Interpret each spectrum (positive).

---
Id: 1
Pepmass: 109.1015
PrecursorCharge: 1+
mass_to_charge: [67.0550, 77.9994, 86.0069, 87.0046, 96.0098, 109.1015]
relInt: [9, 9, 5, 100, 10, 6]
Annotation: The ion is C8H13+. A better scan would help confirm this. Much of the strong signal is not assigned to this ion. Retention time: 157 s.

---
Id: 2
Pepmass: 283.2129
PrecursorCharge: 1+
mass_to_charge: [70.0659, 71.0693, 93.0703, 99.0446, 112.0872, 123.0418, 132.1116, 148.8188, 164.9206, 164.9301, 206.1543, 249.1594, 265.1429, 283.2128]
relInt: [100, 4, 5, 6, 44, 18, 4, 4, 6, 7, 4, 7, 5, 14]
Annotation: Small ions: 112.0872 C5H10N3+. Retention time: 166 s.

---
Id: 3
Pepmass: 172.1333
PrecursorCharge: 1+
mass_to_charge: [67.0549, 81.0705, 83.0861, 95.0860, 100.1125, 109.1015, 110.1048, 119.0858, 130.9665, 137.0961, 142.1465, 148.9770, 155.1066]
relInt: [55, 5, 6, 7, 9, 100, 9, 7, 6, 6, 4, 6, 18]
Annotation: Ion C9H18NO2+, likely [M+NH4]+ of C9H14O2; structure open. Retention time: 149 s.
Peak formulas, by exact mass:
- 67.0549 C5H7+
- 81.0705 C6H9+ (C3H9NO2 lost)
- 83.0861 C6H11+ (C3H7NO2 lost)
- 95.0860 C7H11+ (C2H7NO2 lost)
- 109.1015 C8H13+ (CH5NO2 lost)
- 119.0858 C9H11+ (2 H2O + NH3 lost)
- 137.0961 C9H13O+ (H2O + NH3 lost)
- 155.1066 C9H15O2+ (NH3 lost)

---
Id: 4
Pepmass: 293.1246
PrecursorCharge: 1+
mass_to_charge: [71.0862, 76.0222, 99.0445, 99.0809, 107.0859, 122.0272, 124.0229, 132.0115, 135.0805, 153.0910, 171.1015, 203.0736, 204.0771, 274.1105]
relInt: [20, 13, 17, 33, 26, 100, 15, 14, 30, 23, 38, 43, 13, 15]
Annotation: Ion C12H22NO5S+, likely [M+H]+ of C12H21NO5S; structure open. Likely class: Carboxylic acids and derivatives. The selected precursor is its M+1 isotope peak. Retention time: 167 s.

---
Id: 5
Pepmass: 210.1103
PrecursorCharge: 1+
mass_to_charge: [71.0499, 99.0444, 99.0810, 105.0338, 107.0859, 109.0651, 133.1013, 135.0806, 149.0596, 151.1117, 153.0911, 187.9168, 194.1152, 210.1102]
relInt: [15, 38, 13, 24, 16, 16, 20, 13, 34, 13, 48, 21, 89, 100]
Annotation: Ion C9H17NNaO3+, likely [M+Na]+ of C9H17NO3; structure open. Likely class: Fatty Acyls. This ion alone may not settle the call. Retention time: 151 s.
Peak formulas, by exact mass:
- 71.0499 C4H7O+
- 99.0444 C5H7O2+
- 99.0810 C6H11O+
- 105.0338 C7H5O+
- 107.0859 C8H11+
- 109.0651 C7H9O+
- 135.0806 C9H11O+ (H6NNaO2 lost)
- 153.0911 C9H13O2+ (H4NNaO lost)
- 210.1102 precursor

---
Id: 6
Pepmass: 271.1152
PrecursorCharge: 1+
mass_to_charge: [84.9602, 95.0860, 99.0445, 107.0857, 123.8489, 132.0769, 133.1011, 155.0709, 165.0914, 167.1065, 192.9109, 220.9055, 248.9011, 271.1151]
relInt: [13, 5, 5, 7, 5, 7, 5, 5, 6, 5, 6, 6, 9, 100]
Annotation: The ion is C11H20NaO6+. This ion alone may not settle the call. Retention time: 156 s.

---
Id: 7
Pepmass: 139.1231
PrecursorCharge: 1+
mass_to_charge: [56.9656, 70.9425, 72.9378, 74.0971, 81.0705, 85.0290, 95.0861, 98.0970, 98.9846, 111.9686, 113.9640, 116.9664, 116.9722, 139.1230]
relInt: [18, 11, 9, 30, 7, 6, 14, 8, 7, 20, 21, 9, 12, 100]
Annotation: Tentative composition C8H15N2+. The call may need more than this one scan. Retention time: 166 s.

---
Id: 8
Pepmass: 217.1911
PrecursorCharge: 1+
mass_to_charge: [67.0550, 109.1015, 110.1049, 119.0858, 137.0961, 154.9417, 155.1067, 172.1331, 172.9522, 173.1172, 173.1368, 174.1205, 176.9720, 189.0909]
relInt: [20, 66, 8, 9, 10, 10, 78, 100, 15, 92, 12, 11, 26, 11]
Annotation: Tentative composition C11H25N2O2+. This ion alone may not settle the call. Much of the strong signal is not assigned to this ion. Retention time: 160 s.

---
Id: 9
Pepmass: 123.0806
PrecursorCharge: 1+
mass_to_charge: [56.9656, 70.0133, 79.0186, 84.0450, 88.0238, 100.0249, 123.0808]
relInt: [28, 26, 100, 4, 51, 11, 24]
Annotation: Ion C8H11O+, likely [M+H]+ of C8H10O; structure open. Retention time: 168 s.

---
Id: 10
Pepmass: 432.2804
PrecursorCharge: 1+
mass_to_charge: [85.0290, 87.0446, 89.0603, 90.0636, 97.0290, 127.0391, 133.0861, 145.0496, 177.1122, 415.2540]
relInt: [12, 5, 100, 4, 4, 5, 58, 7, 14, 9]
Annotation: Likely Nonaethylene glycol, OCCOCCOCCOCCOCCOCCOCCOCCOCCO (C18H38O10, [M+NH4]+). Likely class: Organooxygen compounds. Retention time: 150 s.
Structure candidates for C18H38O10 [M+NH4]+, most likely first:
- 86% Nonaethylene glycol, OCCOCCOCCOCCOCCOCCOCCOCCOCCO
- 14% not listed
Peak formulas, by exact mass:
- 85.0290 C4H5O2+
- 87.0446 C4H7O2+
- 89.0603 C4H9O2+
- 97.0290 C5H5O2+
- 127.0391 C6H7O3+
- 133.0861 C6H13O3+
- 145.0496 C6H9O4+
- 177.1122 C8H17O4+
- 415.2540 C18H39O10+ (NH3 lost)

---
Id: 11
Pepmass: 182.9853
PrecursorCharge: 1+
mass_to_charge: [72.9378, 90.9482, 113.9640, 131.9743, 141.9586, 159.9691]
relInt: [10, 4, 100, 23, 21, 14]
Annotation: Reads as inorganic or metal-containing ion. Retention time: 166 s.

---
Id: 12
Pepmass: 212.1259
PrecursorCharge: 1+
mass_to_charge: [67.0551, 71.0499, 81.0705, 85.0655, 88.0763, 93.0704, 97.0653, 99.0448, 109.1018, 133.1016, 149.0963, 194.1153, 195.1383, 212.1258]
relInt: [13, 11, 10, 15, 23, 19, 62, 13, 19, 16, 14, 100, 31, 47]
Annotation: Neutral losses: H2O to 194.1153. Small ions: 88.0763 C4H10NO+, 85.0655 C5H9O+. Retention time: 162 s.

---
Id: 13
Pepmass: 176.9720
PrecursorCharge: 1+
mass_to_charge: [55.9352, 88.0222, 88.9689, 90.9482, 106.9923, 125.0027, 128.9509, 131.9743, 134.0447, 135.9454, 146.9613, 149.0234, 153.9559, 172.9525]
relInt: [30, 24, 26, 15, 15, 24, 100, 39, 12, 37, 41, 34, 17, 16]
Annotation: Reads as inorganic or metal-containing ion. Retention time: 166 s.

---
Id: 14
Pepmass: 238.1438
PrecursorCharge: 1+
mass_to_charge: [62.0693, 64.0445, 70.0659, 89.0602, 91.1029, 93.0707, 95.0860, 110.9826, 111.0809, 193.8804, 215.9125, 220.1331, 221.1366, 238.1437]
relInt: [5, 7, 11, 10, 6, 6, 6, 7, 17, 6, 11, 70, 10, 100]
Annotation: Tentative composition C13H20NO3+. Retention time: 154 s.
Structure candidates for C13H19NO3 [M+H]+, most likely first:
- 10% CC1C2CCCCN2C(=O)OC12CCCC2=O
- 3% CC1CCCC(C2=CC=C(C(=O)O)C(O)N2)C1
- 87% not listed
Peak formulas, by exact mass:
- 70.0659 C4H8N+
- 93.0707 C7H9+
- 95.0860 C7H11+
- 111.0809 C7H11O+
- 220.1331 C13H18NO2+ (H2O lost)
- 238.1437 precursor

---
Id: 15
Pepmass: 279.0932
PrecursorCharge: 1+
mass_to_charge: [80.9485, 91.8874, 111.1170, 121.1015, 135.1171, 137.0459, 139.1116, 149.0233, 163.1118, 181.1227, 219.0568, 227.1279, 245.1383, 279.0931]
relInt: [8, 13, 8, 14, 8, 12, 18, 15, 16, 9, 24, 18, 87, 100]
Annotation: The ion is C18H16OP+. A better scan would help confirm this. Much of the strong signal is not assigned to this ion. Retention time: 165 s.

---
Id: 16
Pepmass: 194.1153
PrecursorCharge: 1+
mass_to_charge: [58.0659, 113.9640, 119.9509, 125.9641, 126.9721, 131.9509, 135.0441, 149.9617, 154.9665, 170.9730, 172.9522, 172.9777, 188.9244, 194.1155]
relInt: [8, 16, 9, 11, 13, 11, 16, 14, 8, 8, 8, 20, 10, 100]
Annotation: Reads as inorganic or metal-containing ion. A better scan would help confirm this. Retention time: 150 s.

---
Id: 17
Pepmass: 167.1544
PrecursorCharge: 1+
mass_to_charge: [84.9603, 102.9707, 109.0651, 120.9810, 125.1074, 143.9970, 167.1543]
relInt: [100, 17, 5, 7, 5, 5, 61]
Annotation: Tentative composition C10H19N2+. The call may need more than this one scan. Much of the strong signal is not assigned to this ion. Retention time: 163 s.

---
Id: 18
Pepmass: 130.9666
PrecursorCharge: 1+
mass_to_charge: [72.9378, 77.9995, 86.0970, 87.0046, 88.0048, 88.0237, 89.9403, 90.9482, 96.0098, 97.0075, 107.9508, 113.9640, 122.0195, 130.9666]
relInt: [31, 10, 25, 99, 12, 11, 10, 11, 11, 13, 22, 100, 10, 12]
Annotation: Reads as iron adduct ion (FeC2H5NO2+). A better scan would help confirm this. Retention time: 159 s.

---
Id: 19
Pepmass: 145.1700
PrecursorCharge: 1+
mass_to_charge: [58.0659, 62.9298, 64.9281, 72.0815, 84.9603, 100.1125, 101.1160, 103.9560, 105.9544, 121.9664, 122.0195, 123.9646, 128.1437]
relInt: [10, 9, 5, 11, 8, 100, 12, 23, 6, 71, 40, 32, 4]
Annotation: Ion C8H21N2+, likely [M+H]+ of C8H20N2; structure open. Much of the strong signal is not assigned to this ion. Retention time: 159 s.

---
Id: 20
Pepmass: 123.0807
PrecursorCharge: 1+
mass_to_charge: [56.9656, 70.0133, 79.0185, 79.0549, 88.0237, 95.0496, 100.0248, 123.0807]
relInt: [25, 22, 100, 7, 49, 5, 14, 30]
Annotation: Ion C8H11O+, likely [M+H]+ of C8H10O; structure open. Retention time: 146 s.

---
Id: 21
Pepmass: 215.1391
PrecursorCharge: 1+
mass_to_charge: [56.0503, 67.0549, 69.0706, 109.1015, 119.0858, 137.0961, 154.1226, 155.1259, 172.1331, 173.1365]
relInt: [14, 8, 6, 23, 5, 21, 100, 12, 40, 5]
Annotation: Likely Dethiobiotin, CC1NC(=O)NC1CCCCCC(=O)O (C10H18N2O3, [M+H]+). Retention time: 153 s.
Structure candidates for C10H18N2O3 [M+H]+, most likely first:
- 78% Dethiobiotin, CC1NC(=O)NC1CCCCCC(=O)O
- 22% not listed
Peak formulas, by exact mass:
- 56.0503 C3H6N+
- 67.0549 C5H7+
- 69.0706 C5H9+
- 109.1015 C8H13+
- 119.0858 C9H11+ (CH8N2O3 lost)
- 137.0961 C9H13O+ (CH6N2O2 lost)
- 154.1226 C9H16NO+ (CH3NO2 lost)
- 172.1331 C9H18NO2+ (HNCO lost)

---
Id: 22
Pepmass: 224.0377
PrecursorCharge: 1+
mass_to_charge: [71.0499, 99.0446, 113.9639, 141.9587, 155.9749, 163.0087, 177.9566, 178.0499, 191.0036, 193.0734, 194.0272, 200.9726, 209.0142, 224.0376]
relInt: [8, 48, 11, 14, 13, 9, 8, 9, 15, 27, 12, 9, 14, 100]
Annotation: Ion C10H10NO3S+, likely [M+H]+ of C10H9NO3S; structure open. A better scan would help confirm this. Retention time: 157 s.
Peak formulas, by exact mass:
- 71.0499 C4H7O+
- 99.0446 C5H7O2+
- 113.9639 C3NO2S+
- 163.0087 C8H5NOS+•
- 178.0499 C9H8NO3+ (CH2S lost)
- 191.0036 C9H5NO2S+•
- 194.0272 C9H8NO2S+ (CH2O lost)
- 209.0142 C9H7NO3S+•
- 224.0376 precursor

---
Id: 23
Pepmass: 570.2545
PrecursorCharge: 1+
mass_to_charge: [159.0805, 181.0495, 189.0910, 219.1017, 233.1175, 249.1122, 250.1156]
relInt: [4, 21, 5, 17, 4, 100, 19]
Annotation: Ion C27H40NO12+, likely [M+NH4]+ of C27H36O12; structure open. Likely class: Lignan glycosides. Retention time: 168 s.
Structure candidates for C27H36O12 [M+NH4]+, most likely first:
- 30% Lyoniside, COc1cc(C2c3c(cc(OC)c(O)c3OC)CC(CO)C2COC2OCC(O)C(O)C2O)cc(OC)c1O
- 70% not listed
Peak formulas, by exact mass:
- 159.0805 C11H11O+
- 181.0495 C9H9O4+
- 189.0910 C12H13O2+
- 219.1017 C13H15O3+
- 233.1175 C14H17O3+
- 249.1122 C14H17O4+

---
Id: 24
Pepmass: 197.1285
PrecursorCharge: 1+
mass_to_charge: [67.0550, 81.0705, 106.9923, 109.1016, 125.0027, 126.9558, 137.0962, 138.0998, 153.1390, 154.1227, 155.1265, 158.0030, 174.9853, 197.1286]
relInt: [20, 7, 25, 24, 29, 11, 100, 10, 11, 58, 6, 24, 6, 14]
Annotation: Tentative composition C10H17N2O2+. Retention time: 155 s.
Peak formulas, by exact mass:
- 67.0550 C5H7+
- 81.0705 C6H9+
- 109.1016 C8H13+ (C2H4N2O2 lost)
- 137.0962 C9H13O+ (CH4N2O lost)
- 153.1390 C9H17N2+ (CO2 lost)
- 154.1227 C9H16NO+ (HNCO lost)
- 197.1286 precursor

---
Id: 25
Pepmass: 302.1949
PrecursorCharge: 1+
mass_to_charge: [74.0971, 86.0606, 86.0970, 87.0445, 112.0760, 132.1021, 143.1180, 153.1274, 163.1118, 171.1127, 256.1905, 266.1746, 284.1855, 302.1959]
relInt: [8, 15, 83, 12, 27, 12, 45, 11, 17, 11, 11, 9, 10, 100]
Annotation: Tentative composition C15H28NO5+. Retention time: 153 s.
Peak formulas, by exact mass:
- 74.0971 C4H12N+
- 86.0606 C4H8NO+
- 86.0970 C5H12N+
- 87.0445 C4H7O2+
- 112.0760 C6H10NO+
- 132.1021 C6H14NO2+
- 153.1274 C10H17O+
- 163.1118 C11H15O+
- 284.1855 C15H26NO4+ (H2O lost)
- 302.1959 precursor

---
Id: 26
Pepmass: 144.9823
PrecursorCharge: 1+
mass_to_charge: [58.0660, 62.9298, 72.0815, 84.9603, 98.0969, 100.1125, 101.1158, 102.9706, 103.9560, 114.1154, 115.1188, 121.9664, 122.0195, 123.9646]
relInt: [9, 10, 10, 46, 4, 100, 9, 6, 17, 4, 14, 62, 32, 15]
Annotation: Reads as inorganic or metal-containing ion. Retention time: 165 s.

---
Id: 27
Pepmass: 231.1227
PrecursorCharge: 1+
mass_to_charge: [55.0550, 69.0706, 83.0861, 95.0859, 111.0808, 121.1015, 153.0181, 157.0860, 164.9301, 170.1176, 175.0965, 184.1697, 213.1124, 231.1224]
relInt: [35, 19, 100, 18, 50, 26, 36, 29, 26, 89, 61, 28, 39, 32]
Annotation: Ion C11H19O5+, likely [M+H]+ of C11H18O5; structure open. Retention time: 156 s.
Structure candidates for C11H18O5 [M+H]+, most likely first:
- 19% 8-(oxiran-2-ylmethoxy)-8-oxooctanoic acid, O=C(O)CCCCCCC(=O)OCC1CO1
- 81% not listed
Peak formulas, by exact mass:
- 55.0550 C4H7+
- 69.0706 C5H9+
- 83.0861 C6H11+
- 95.0859 C7H11+
- 111.0808 C7H11O+
- 121.1015 C9H13+
- 157.0860 C8H13O3+ (C3H6O2 lost)
- 175.0965 C8H15O4+ (C3H4O lost)
- 213.1124 C11H17O4+ (H2O lost)
- 231.1224 precursor

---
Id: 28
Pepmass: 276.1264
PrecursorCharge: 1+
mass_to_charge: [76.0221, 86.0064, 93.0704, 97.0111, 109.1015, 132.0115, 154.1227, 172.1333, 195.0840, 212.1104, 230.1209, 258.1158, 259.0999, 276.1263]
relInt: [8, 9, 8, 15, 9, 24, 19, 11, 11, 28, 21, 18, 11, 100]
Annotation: [M+H]+ of C12H21NO4S; best candidate, uncertain: 2-(7-carboxyheptyl)-1,3-thiazolidine-4-carboxylic acid, O=C(O)CCCCCCCC1NC(C(=O)O)CS1. Likely class: Carboxylic acids and derivatives. Retention time: 162 s.
Structure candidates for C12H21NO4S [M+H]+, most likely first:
- 68% 2-(7-carboxyheptyl)-1,3-thiazolidine-4-carboxylic acid, O=C(O)CCCCCCCC1NC(C(=O)O)CS1
- 32% not listed
Peak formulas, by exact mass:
- 76.0221 C2H6NS+
- 86.0064 C3H4NS+
- 93.0704 C7H9+
- 97.0111 C5H5S+
- 109.1015 C8H13+
- 132.0115 C4H6NO2S+
- 154.1227 C9H16NO+
- 172.1333 C9H18NO2+
- 195.0840 C11H15OS+ (CH7NO3 lost)
- 212.1104 C11H18NOS+ (CH2O2 + H2O lost)
- 230.1209 C11H20NO2S+ (CH2O2 lost)
- 258.1158 C12H20NO3S+ (H2O lost)
- 259.0999 C12H19O4S+ (NH3 lost)
- 276.1263 precursor

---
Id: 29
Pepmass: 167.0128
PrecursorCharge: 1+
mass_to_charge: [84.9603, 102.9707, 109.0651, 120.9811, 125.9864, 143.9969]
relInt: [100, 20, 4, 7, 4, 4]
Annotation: Reads as inorganic or metal-containing ion. Retention time: 162 s.

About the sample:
Source: Homo sapiens
MS platform: Q Exactive
Study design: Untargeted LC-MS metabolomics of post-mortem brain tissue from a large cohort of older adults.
Material: brain tissue
Data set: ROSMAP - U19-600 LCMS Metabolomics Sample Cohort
